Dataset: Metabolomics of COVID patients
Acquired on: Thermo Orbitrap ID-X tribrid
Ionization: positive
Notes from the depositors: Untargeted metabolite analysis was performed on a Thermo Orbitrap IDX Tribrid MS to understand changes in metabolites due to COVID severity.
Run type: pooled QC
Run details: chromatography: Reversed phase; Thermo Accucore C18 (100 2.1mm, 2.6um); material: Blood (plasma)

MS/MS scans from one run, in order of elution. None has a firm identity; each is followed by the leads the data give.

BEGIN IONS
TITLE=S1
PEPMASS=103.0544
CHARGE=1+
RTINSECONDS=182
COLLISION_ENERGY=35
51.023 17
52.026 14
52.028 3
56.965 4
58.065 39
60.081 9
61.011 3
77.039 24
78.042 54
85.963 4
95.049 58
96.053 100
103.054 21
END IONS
Composition C8H7+; not identified further. May be an in-source fragment. Some main peaks are unassigned, so the spectrum may be mixed.

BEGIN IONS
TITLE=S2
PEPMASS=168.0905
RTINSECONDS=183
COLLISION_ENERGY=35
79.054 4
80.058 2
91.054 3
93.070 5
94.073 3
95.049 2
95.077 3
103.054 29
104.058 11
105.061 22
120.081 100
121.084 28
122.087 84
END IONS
Small ions: 120.081 C8H10N+, 103.054 C8H7+, 93.070 C7H9+. Often a marker: 120.081 (phenylalanine immonium); isomers are possible. No confident formula. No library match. The spectrum may be mixed.

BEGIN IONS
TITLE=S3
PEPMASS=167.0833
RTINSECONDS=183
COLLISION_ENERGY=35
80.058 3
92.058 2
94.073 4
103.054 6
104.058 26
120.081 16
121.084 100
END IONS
Small ions: 120.081 C8H10N+, 103.054 C8H7+. Often a marker: 120.081 (phenylalanine immonium); isomers are possible. No confident formula. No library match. The spectrum may be mixed.

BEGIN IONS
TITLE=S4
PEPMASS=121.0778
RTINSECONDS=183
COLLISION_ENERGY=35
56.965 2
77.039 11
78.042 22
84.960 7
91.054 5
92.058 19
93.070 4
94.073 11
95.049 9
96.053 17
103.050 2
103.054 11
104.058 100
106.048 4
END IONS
Small ions: 91.054 C7H7+, 77.039 C6H5+. No confident formula. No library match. The spectrum may be mixed.

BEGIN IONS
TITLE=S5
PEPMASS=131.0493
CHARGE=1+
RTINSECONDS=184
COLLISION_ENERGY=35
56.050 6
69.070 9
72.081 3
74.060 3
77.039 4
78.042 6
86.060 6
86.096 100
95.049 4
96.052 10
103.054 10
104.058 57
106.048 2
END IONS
Small ions: 103.054 C8H7+, 69.070 C5H9+, 56.050 C3H6N+. No confident formula. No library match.

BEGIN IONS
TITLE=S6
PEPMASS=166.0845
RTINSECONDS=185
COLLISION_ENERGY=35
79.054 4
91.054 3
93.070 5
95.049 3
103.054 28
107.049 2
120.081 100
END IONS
Small ions: 120.081 C8H10N+, 103.054 C8H7+. Often a marker: 120.081 (phenylalanine immonium); isomers are possible. No confident formula. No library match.

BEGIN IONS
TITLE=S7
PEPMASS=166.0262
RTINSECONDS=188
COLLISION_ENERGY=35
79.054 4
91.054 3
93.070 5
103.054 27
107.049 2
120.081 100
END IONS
No confident formula. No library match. The spectrum may be mixed.

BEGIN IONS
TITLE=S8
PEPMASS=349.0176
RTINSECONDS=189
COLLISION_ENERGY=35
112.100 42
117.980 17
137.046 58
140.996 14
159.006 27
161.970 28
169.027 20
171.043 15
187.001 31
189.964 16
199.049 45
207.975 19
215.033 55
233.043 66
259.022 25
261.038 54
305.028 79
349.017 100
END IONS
Mass differences fit CO2 to 305.028. Small ions: 137.046 C5H5N4O+. No confident formula. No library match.

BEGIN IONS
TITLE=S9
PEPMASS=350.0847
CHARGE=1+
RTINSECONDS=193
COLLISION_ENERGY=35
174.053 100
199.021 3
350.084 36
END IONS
Likely Acetaminophen glucuronide, CC(=O)Nc1ccc(OC2OC(C(=O)O)C(O)C(O)C2O)cc1 or a close isomer (C14H17NO8, [M+Na]+). Class: Organooxygen compounds.
Assigned peaks: 350.084 = C14H17NNaO8+ (precursor); 174.053 = C8H9NNaO2+
Ranked candidates for C14H17NO8 [M+Na]+: Acetaminophen glucuronide, CC(=O)Nc1ccc(OC2OC(C(=O)O)C(O)C(O)C2O)cc1, p=0.74; CC(=O)Nc1ccccc1OC1OC(C(=O)O)C(O)C(O)C1O, p=0.12; other, p=0.14

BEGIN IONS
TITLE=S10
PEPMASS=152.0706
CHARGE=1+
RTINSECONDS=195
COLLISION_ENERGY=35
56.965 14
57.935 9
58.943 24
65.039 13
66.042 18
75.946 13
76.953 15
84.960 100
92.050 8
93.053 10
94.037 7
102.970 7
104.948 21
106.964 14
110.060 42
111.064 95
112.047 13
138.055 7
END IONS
Ion C8H10NO2+, likely [M+H]+ of C8H9NO2; structure open. Some main peaks are unassigned, so the spectrum may be mixed.

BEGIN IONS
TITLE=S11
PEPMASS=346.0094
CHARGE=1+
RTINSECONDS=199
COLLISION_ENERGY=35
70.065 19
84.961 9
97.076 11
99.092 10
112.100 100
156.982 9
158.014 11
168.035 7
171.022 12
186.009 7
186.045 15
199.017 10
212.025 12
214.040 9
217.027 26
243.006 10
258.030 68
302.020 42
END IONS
Likely iron adduct ion: FeC10H14N2O8+. This scan alone may not settle the call.

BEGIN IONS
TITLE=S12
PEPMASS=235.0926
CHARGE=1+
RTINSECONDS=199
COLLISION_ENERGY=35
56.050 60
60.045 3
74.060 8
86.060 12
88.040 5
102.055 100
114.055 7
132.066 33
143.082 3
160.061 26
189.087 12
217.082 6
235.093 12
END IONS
[M+H]+ of C8H14N2O6, probably Ethylenediaminetriacetic acid, O=C(O)CNCCN(CC(=O)O)CC(=O)O. Class: Carboxylic acids and derivatives.
Assigned peaks: 235.093 = C8H15N2O6+ (precursor); 217.082 = C8H13N2O5+ (loss of H2O); 189.087 = C7H13N2O4+ (loss of CH2O2); 160.061 = C6H10NO4+ (piece *CCN(CC(=O)O)CC(=O)O); 132.066 = C5H10NO3+; 114.055 = C5H8NO2+; 102.055 = C4H8NO2+ (piece *CCNCC(=O)O); 88.040 = C3H6NO2+; 86.060 = C4H8NO+; 74.060 = C3H8NO+; 56.050 = C3H6N+
Ranked candidates for C8H14N2O6 [M+H]+: Ethylenediaminetriacetic acid, O=C(O)CNCCN(CC(=O)O)CC(=O)O, p=0.71; other, p=0.29

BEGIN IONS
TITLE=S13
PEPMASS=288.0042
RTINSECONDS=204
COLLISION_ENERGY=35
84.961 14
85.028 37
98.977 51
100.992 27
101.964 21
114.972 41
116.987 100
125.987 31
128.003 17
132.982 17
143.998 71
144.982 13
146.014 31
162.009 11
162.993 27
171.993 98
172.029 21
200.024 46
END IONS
Small ions: 85.028 C4H5O2+. No confident formula. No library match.

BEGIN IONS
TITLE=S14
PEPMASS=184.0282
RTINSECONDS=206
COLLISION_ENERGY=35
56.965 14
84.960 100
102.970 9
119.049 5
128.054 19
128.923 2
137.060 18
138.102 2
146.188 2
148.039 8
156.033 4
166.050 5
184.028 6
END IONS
Reads as inorganic or metal-containing ion.

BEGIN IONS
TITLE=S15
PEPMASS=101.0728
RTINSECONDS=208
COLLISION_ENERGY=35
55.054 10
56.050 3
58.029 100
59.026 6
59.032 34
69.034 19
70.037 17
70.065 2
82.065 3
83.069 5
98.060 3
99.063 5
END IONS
Small ions: 69.034 C4H5O+, 58.029 C2H4NO+, 55.054 C4H7+. No confident formula. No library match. The spectrum may be mixed.

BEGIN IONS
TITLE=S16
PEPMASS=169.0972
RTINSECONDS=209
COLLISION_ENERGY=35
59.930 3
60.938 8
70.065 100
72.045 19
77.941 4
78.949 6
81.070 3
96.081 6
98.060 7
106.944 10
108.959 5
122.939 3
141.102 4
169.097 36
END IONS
Tentatively Cyclo(-Ala-Pro), CC1N=C(O)C2CCCN2C1=O (C8H12N2O2, [M+H]+). Class: Carboxylic acids and derivatives.
Assigned peaks: 169.097 = C8H13N2O2+ (precursor); 141.102 = C7H13N2O+ (loss of CO); 98.060 = C5H8NO+ (loss of C3H5NO); 96.081 = C6H10N+ (loss of C2H3NO2); 72.045 = C3H6NO+ (loss of C5H7NO); 70.065 = C4H8N+ (loss of C4H5NO2)
Ranked candidates for C8H12N2O2 [M+H]+: Cyclo(-Ala-Pro), CC1N=C(O)C2CCCN2C1=O, p=0.68; other, p=0.32

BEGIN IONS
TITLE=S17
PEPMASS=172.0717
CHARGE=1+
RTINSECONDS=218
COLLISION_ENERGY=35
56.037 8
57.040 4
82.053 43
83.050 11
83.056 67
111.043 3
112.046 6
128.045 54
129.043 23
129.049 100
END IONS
Composition C6H10N3O3+; not identified further. Some main peaks are unassigned, so the spectrum may be mixed.

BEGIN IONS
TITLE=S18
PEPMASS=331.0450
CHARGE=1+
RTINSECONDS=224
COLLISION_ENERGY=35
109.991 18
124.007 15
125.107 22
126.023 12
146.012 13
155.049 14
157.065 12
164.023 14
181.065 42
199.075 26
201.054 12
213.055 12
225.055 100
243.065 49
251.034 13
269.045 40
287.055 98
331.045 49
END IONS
Likely calcium adduct ion: CaC10H15N2O8+.

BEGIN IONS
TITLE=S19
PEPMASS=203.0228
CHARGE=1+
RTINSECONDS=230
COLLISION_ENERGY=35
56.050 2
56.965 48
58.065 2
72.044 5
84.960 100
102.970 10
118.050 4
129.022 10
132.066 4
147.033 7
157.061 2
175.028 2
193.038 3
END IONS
Likely calcium adduct ion: CaC6H11O5+. This scan alone may not settle the call.

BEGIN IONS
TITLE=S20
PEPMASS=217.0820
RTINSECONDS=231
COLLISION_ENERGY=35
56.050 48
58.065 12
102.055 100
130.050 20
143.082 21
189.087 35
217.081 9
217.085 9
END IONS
Ion C8H13N2O5+, likely [M+H]+ of C8H12N2O5; structure open. Class: Carboxylic acids and derivatives. The spectrum may be mixed.
Assigned peaks: 217.085 = C8H13N2O5+ (precursor); 217.081 = C8H13N2O5+ (precursor); 189.087 = C7H13N2O4+ (loss of CO); 143.082 = C6H11N2O2+ (loss of C2H2O3); 130.050 = C5H8NO3+ (loss of C3H5NO2); 102.055 = C4H8NO2+; 58.065 = C3H8N+; 56.050 = C3H6N+
Ranked candidates: 2-[4-(carboxymethyl)-3-oxopiperazin-1-yl]acetic acid, O=C(O)CN1CCN(CC(=O)O)C(=O)C1 as [M+H]+, p=0.29; Ethylenediaminetriacetic acid, O=C(O)CNCCN(CC(=O)O)CC(=O)O as [M+H-H2O]+, p=0.18; other, p=0.53

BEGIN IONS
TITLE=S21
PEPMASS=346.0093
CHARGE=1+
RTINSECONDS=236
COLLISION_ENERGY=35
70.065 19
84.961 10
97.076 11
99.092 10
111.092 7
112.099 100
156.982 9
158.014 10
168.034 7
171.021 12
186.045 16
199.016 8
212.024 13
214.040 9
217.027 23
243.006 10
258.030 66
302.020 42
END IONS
Mass differences fit CO2 to 302.020. Small ions: 111.092 C6H11N2+, 99.092 C5H11N2+, 97.076 C5H9N2+, 70.065 C4H8N+. Often a marker: 70.065 (proline immonium); isomers are possible. No confident formula. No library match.

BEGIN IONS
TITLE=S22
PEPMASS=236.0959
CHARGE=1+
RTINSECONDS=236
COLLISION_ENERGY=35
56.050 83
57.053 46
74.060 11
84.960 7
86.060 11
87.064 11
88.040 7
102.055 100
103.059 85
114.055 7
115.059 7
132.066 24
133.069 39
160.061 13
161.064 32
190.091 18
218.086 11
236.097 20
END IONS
Composition C8H15N2O6+; not identified further. The selected precursor is its M+1 isotope peak.

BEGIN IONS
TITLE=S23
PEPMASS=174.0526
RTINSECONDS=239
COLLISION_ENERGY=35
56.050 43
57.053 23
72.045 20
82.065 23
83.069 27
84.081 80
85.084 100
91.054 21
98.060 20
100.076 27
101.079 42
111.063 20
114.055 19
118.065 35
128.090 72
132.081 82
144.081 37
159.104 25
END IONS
Ion formula probably C8H9NNaO2+. This ion alone may not settle the call. Some main peaks are unassigned, so the spectrum may be mixed.

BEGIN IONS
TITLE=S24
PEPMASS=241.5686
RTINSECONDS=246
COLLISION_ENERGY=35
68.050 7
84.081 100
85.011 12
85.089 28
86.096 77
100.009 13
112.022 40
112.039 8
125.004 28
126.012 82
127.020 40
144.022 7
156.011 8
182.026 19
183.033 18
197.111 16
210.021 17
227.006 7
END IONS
No confident formula. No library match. The spectrum may be mixed.

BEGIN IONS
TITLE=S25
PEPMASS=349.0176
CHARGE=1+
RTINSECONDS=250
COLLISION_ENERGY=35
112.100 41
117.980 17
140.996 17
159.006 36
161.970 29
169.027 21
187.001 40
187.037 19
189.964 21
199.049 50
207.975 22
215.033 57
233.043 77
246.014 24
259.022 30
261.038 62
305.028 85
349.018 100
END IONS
Mass differences fit CO2 to 305.028. No confident formula. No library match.
